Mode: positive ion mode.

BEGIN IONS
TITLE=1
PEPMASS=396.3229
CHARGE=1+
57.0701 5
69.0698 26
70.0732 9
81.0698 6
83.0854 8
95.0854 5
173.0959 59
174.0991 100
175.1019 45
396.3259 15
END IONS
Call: Small ions: 95.0854 C7H11+, 83.0854 C6H11+, 81.0698 C6H9+, 69.0698 C5H9+. Elutes at 592 s.

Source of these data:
Species: Alternaria
Instrument: Q Exactive
Method: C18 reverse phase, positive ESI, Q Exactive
Extract: ethyl acetate
Time: 3 weeks
Material: fungal culture extract
Title: Chemical and Genetic Fungal Diversity
